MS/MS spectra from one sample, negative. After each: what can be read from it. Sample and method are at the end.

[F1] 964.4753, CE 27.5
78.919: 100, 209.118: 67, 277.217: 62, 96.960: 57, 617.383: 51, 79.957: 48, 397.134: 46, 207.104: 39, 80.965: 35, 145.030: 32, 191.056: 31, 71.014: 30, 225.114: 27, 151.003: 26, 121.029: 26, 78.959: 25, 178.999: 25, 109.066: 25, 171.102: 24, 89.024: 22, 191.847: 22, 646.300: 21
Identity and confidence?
Fragments with one fitting formula: 109.066 C7H9O-, 89.024 C3H5O3-, 71.014 C3H3O2-.

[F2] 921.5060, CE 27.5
207.102: 100 "C12H15O3-", 255.233: 94 "C16H31O2-", 861.484: 72 "C43H73O17- (loss of C2H4O2)", 397.135: 62 "C15H25O12-", 225.113: 38 "C12H17O4-", 109.066: 33 "C7H9O-", 71.014: 26 "C3H3O2-", 163.113: 22 "C11H15O-", 89.025: 21 "C3H5O3-", 101.024: 18 "C4H5O3-", 862.490: 16, 97.029: 14 "C5H5O2-", 415.146: 13 "C15H27O13-", 379.124: 12 "C15H23O11-", 113.025: 11 "C5H5O3-", 125.024: 9 "C6H5O3-", 605.243: 7, 85.030: 6 "C4H5O2-", 235.081: 6, 87.009: 6 "C3H3O3-", 208.106: 6, 256.236: 6
What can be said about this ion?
Tentative composition C45H77O19-. Estimated probability 0.59.

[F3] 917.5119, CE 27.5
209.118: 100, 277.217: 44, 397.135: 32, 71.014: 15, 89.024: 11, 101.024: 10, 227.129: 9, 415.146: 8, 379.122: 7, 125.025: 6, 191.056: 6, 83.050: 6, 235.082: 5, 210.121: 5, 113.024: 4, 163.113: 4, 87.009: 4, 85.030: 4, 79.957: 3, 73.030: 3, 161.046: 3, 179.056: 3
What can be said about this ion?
Fragments with one fitting formula: 125.025 C6H5O3-, 101.024 C4H5O3-, 89.024 C3H5O3-, 83.050 C5H7O-, 71.014 C3H3O2-.

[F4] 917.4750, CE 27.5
209.118: 100 "C12H17O3-", 309.207: 85 "C18H29O4-", 197.118: 46 "C11H17O3-", 397.135: 37 "C15H25O12-", 71.014: 18 "C3H3O2-", 415.146: 15 "C15H27O13-", 291.197: 15 "C18H27O3-", 227.129: 14 "C12H19O4-", 89.024: 13 "C3H5O3-", 101.024: 12 "C4H5O3-", 111.082: 9 "C7H11O-", 211.134: 7 "C12H19O3-", 113.025: 7 "C5H5O3-", 83.050: 7 "C5H7O-", 310.210: 6, 125.024: 5 "C6H5O3-", 210.121: 5, 163.113: 5 "C11H15O-", 179.056: 5 "C6H11O6-", 235.082: 5 "C9H15O7-", 87.009: 4 "C3H3O3-", 85.029: 4 "C4H5O2-"
Annotation?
Tentative composition C45H73O19-. Estimated probability 0.63.

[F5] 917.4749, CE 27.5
293.212: 100 "C18H29O3-", 225.113: 40 "C12H17O4-", 71.014: 39 "C3H3O2-", 397.134: 35 "C15H25O12-", 171.103: 32 "C9H15O3-", 201.113: 26 "C10H17O4-", 209.118: 18 "C12H17O3-", 89.024: 17 "C3H5O3-", 101.024: 17 "C4H5O3-", 207.102: 16 "C12H15O3-", 415.145: 15 "C15H27O13-", 291.196: 13 "C18H27O3-", 113.024: 9 "C5H5O3-", 195.139: 9 "C12H19O2-", 294.215: 8, 85.029: 8 "C4H5O2-", 899.463: 8, 73.029: 7 "C3H5O2-", 275.201: 7, 125.024: 6 "C6H5O3-", 163.113: 6 "C11H15O-", 235.082: 6
Annotation?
Tentative composition C45H73O19-.

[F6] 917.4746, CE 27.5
293.212: 100 "C18H29O3-", 225.113: 47 "C12H17O4-", 397.135: 44 "C15H25O12-", 171.103: 40 "C9H15O3-", 201.113: 38 "C10H17O4-", 71.014: 34 "C3H3O2-", 209.118: 34 "C12H17O3-", 89.024: 19 "C3H5O3-", 101.024: 19 "C4H5O3-", 207.102: 18 "C12H15O3-", 415.146: 16 "C15H27O13-", 291.197: 15 "C18H27O3-", 113.024: 12 "C5H5O3-", 623.255: 10 "C27H43O16-", 85.029: 9 "C4H5O2-", 163.113: 8 "C11H15O-", 125.024: 8 "C6H5O3-", 73.029: 8 "C3H5O2-", 294.215: 8, 195.139: 7 "C12H19O2-", 87.009: 7 "C3H3O3-", 179.056: 6 "C6H11O6-"
Annotation?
Tentative composition C45H73O19-.

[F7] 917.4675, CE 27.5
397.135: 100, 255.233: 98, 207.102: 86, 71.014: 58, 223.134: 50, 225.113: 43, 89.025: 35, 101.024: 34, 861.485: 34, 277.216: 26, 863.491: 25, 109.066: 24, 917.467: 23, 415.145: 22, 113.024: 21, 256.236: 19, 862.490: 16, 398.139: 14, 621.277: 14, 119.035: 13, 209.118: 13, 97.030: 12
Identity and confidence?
Fragments with one fitting formula: 113.024 C5H5O3-, 109.066 C7H9O-, 101.024 C4H5O3-, 97.030 C5H5O2-, 89.025 C3H5O3-, 71.014 C3H3O2-.

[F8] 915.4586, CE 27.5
207.103: 100 "C12H15O3-", 209.118: 88 "C12H17O3-", 309.207: 75 "C18H29O4-", 915.460: 62 "C45H71O19- precursor", 397.135: 60 "C15H25O12-", 197.118: 58 "C11H17O3-", 225.113: 46 "C12H17O4-", 71.014: 35 "C3H3O2-", 109.066: 34 "C7H9O-", 89.024: 29 "C3H5O3-", 163.113: 27 "C11H15O-", 101.024: 25 "C4H5O3-", 307.191: 24 "C18H27O4-", 415.146: 24 "C15H27O13-", 289.181: 19 "C18H25O3-", 113.024: 16 "C5H5O3-", 97.030: 16 "C5H5O2-", 291.197: 15 "C18H27O3-", 111.081: 11 "C7H11O-", 227.128: 10 "C12H19O4-", 85.030: 10 "C4H5O2-", 83.050: 10 "C5H7O-"
Which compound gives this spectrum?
Tentative composition C45H71O19-. Estimated probability 0.59.

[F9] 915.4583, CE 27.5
293.212: 100 "C18H29O3-", 223.098: 56 "C12H15O4-", 397.135: 33 "C15H25O12-", 171.103: 32 "C9H15O3-", 71.014: 27 "C3H3O2-", 897.449: 22 "C45H69O18- (loss of H2O)", 111.045: 18 "C6H7O2-", 89.024: 17 "C3H5O3-", 915.459: 16 "C45H71O19- precursor", 101.024: 16 "C4H5O3-", 179.108: 15 "C11H15O2-", 415.145: 14, 205.087: 13 "C12H13O3-", 621.240: 12 "C27H41O16-", 113.024: 10 "C5H5O3-", 161.097: 10 "C11H13O-", 223.131: 9, 294.215: 9, 85.030: 8 "C4H5O2-", 125.025: 7 "C6H5O3-", 195.139: 7 "C12H19O2-", 197.118: 7 "C11H17O3-"
Annotation?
Tentative composition C45H71O19-. Estimated probability 0.78.

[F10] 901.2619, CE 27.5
191.056: 100 "C7H11O6-", 547.166: 68 "C23H31O15-", 173.045: 20 "C7H9O5-", 353.087: 13 "C16H17O9-", 93.035: 11 "C6H5O-", 85.029: 9 "C4H5O2-", 548.170: 8, 97.029: 7 "C5H5O2-", 69.034: 5 "C4H5O-", 71.014: 5 "C3H3O2-", 192.059: 3, 89.024: 3, 193.050: 3, 149.061: 3, 111.045: 2, 87.009: 2, 127.040: 2, 135.045: 2, 161.024: 2, 101.024: 1, 109.029: 1, 123.045: 1
What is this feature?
Tentative composition C39H49O24-. Estimated probability 0.78.

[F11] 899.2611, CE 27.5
93.035: 100 "C6H5O-", 467.156: 88 "C22H27O11-", 449.145: 53 "C22H25O10-", 173.045: 41 "C7H9O5-", 431.098: 39 "C21H19O10-", 191.056: 31 "C7H11O6-", 284.033: 21 "C15H8O6-•", 87.009: 19 "C3H3O3-", 255.030: 18, 285.040: 17 "C15H9O6-", 111.045: 13 "C6H7O2-", 67.019: 12 "C4H3O-", 227.035: 11 "C13H7O4-", 134.037: 11 "C8H6O2-•", 468.160: 9, 135.045: 8 "C8H7O2-", 450.149: 5, 71.014: 5 "C3H3O2-", 178.027: 5, 293.104: 4, 69.034: 4, 432.102: 3
What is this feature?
Tentative composition C43H47O21-. Estimated probability 0.81.

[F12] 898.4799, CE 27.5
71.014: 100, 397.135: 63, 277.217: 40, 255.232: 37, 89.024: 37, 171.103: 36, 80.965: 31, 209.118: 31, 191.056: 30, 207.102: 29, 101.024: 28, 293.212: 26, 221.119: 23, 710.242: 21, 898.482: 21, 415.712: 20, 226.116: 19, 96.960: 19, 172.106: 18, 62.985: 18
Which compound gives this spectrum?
Fragments with one fitting formula: 171.103 C9H15O3-, 101.024 C4H5O3-, 89.024 C3H5O3-, 71.014 C3H3O2-.

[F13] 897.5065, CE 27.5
71.014: 100 "C3H3O2-", 255.233: 67 "C16H31O2-", 171.103: 51 "C9H15O3-", 397.135: 46 "C15H25O12-", 89.024: 21 "C3H5O3-", 101.024: 19 "C4H5O3-", 207.102: 15 "C12H15O3-", 225.113: 14 "C12H17O4-", 897.502: 14 "C43H77O19- precursor", 201.113: 14 "C10H17O4-", 221.118: 14 "C13H17O3-", 113.025: 12 "C5H5O3-", 415.146: 12 "C15H27O13-", 85.030: 9 "C4H5O2-", 199.097: 9 "C10H15O4-", 277.217: 9 "C18H29O2-", 239.129: 8 "C13H19O4-", 125.024: 8 "C6H5O3-", 861.483: 7, 235.083: 7 "C9H15O7-", 87.009: 6 "C3H3O3-", 379.124: 6
What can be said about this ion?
Ion C43H77O19-, likely [M-H]- of C43H78O19; structure open. Estimated probability 0.80.

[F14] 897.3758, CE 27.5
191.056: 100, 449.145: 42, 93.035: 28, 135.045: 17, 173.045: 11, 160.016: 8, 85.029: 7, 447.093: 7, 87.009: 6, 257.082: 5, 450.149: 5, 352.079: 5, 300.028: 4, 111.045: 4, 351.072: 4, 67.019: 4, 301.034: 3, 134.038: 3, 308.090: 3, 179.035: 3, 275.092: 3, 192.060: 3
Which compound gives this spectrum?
Fragments with one fitting formula: 93.035 C6H5O-, 87.009 C3H3O3-, 85.029 C4H5O2-.

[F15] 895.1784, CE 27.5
465.067: 100 "C20H17O13-", 169.014: 55 "C7H5O5-", 125.024: 39 "C6H5O3-", 635.087: 20, 313.057: 19 "C13H13O9-", 466.069: 7, 123.009: 7, 107.014: 6, 191.056: 6 "C7H11O6-", 211.024: 5, 168.006: 4, 139.003: 4, 193.013: 4, 295.045: 4, 151.004: 3, 297.063: 3, 95.013: 2, 774.883: 2, 71.014: 2, 170.018: 2, 207.033: 2, 314.061: 2
Which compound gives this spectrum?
Tentative composition C38H39O25-. Estimated probability 0.81.

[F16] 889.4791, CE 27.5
171.103: 100 "C9H15O3-", 277.217: 64 "C18H29O2-", 397.135: 45 "C15H25O12-", 71.014: 17 "C3H3O2-", 89.024: 15 "C3H5O3-", 379.125: 14 "C15H23O11-", 101.024: 12 "C4H5O3-", 415.147: 9 "C15H27O13-", 113.024: 8 "C5H5O3-", 125.025: 8 "C6H5O3-", 278.220: 7, 235.082: 6, 61.988: 6, 116.928: 5, 87.009: 5 "C3H3O3-", 85.029: 4 "C4H5O2-", 161.045: 4 "C6H9O5-", 398.139: 4, 305.086: 4, 551.238: 4, 172.106: 3, 179.056: 3
Annotation?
Tentative composition C44H73O18-. Estimated probability 0.64.

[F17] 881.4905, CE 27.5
223.134: 100 "C13H19O3-", 277.217: 70 "C18H29O2-", 397.135: 60 "C15H25O12-", 71.014: 25 "C3H3O2-", 61.988: 22, 101.025: 18 "C4H5O3-", 89.024: 18 "C3H5O3-", 415.146: 14 "C15H27O13-", 881.493: 12 "C46H73O16- precursor", 113.024: 11 "C5H5O3-", 205.123: 10 "C13H17O2-", 195.139: 8 "C12H19O2-", 80.965: 8, 125.025: 8 "C6H5O3-", 235.082: 7 "C9H15O7-", 224.137: 7, 278.221: 7, 379.125: 6 "C15H23O11-", 85.029: 6 "C4H5O2-", 179.056: 6 "C6H11O6-", 161.046: 6 "C6H9O5-", 398.138: 5
Annotation?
Tentative composition C46H73O16-. Estimated probability 0.63.

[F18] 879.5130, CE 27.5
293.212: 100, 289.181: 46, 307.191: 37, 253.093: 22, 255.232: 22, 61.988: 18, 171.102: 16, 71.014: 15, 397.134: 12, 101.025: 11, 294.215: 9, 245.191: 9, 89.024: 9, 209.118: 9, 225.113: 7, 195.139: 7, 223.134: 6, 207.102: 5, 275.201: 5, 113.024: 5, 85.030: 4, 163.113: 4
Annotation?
Fragments with one fitting formula: 101.025 C4H5O3-, 89.024 C3H5O3-, 71.014 C3H3O2-.

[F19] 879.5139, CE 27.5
80.965: 100 "HO3S-", 879.513: 94 "C44H79O15S- precursor", 79.957: 25, 94.981: 23 "CH3O3S-", 225.007: 23 "C6H9O7S-", 164.986: 16 "C4H5O5S-", 71.014: 10 "C3H3O2-", 78.986: 8 "CH3O2S-", 148.991: 8 "C4H5O4S-", 134.976: 8 "C3H3O4S-", 152.986: 7 "C3H5O5S-", 122.976: 6 "C2H3O4S-", 709.386: 5 "C34H61O13S-", 87.009: 4, 106.981: 4, 125.025: 4, 85.029: 4, 206.997: 3, 97.030: 3, 101.024: 3, 63.962: 2, 136.991: 2
What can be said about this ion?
Tentative composition C44H79O15S-. Estimated probability 0.63.

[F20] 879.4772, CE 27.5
80.965: 100 "HO3S-", 79.957: 40, 709.383: 34 "C34H61O13S-", 225.007: 26 "C6H9O7S-", 94.981: 23 "CH3O3S-", 164.986: 16 "C4H5O5S-", 71.014: 10 "C3H3O2-", 152.986: 8 "C3H5O5S-", 134.976: 8 "C3H3O4S-", 78.986: 8 "CH3O2S-", 148.991: 8 "C4H5O4S-", 122.976: 6 "C2H3O4S-", 710.384: 6, 85.030: 5 "C4H5O2-", 106.981: 5 "C2H3O3S-", 125.024: 4, 781.405: 4, 765.410: 4, 206.997: 3, 87.009: 3, 101.024: 3, 96.960: 3
Annotation?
A weak lead: SQDG 34:3;O4, C43H76O16S, [M-H]-. Estimated probability 0.78.

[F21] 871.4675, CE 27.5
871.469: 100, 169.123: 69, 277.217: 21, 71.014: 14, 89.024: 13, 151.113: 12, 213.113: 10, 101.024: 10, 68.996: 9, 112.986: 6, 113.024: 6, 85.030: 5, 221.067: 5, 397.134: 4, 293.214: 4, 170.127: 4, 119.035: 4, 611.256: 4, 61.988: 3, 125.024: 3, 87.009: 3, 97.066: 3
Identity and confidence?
Fragments with one fitting formula: 151.113 C10H15O-, 119.035 C4H7O4-, 113.024 C5H5O3-, 101.024 C4H5O3-, 89.024 C3H5O3-, 85.030 C4H5O2-, 71.014 C3H3O2-.

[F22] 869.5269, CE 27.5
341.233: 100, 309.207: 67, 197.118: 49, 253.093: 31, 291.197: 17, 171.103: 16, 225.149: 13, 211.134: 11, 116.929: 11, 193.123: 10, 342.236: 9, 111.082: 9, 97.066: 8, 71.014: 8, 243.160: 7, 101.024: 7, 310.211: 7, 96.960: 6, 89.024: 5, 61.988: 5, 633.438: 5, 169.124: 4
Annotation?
Fragments with one fitting formula: 111.082 C7H11O-, 101.024 C4H5O3-, 97.066 C6H9O-, 89.024 C3H5O3-, 71.014 C3H3O2-.

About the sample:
Study organism: Nyssa sinensis
Acquired on: Q Exactive
Data set: Reference metabolome of Nyssa sinensis, several tissues, redundant spectra removed
